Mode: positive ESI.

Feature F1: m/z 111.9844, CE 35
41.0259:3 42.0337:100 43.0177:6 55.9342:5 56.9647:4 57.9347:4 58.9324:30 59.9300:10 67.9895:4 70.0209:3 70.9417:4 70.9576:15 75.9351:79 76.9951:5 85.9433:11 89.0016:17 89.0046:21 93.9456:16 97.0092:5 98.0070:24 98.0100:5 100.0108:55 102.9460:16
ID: No confident match or formula. The spectrum may be mixed. Elutes at 13.9 min.

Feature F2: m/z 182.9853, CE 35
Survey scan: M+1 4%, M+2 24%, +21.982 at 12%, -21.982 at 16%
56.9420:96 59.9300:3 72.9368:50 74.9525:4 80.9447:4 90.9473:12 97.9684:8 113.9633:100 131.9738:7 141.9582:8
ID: Likely inorganic or metal-containing ion. Elutes at 13.9 min.

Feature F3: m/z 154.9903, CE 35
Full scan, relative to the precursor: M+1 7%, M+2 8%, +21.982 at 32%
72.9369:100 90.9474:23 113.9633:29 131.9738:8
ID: Likely inorganic or metal-containing ion. Elutes at 13.9 min.

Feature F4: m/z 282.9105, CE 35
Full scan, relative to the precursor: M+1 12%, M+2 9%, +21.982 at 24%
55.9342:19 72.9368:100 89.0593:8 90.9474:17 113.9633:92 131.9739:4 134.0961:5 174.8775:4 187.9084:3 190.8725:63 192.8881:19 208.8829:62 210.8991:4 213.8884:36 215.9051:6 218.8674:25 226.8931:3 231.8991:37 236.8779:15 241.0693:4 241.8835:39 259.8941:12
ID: Likely inorganic or metal-containing ion. Elutes at 13.9 min.

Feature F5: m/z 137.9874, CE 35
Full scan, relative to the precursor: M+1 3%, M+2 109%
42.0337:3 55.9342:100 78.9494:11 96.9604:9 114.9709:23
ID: Likely inorganic or metal-containing ion. Elutes at 13.9 min.

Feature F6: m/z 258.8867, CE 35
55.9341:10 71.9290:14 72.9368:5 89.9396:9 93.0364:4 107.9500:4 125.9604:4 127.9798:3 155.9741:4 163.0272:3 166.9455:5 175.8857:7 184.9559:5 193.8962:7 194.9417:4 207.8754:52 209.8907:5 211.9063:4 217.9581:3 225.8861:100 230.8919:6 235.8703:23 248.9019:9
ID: Probably not a sample metabolite as such: iron adduct ion, Fe2C4H5NO5+. Elutes at 13.9 min.

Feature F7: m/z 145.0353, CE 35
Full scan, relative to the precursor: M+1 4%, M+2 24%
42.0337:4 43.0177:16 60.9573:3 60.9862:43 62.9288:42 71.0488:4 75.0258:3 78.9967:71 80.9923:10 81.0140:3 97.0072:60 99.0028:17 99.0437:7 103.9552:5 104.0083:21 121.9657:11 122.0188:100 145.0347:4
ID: Low-mass fragments fit 99.0437 C5H7O2+, 43.0177 C2H3O+. Elutes at 13.9 min.

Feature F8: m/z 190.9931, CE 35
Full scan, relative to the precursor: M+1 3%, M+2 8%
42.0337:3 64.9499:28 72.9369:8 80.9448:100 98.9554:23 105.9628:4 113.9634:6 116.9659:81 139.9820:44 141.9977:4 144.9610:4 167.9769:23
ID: Likely inorganic or metal-containing ion. Elutes at 13.9 min.

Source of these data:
Organism: Homo sapiens
Instrument: Thermo Orbitrap Fusion Lumos Tribrid
Sample metadata: material: bone marrow serum; method: reversed-phase positive; treatment: CD19 CAR T cell therapy; clinical group: leukemia, long-term responder to CD19 CAR T therapy; time: day 28 after CAR T infusion; sample source: Bone marrow serum
Data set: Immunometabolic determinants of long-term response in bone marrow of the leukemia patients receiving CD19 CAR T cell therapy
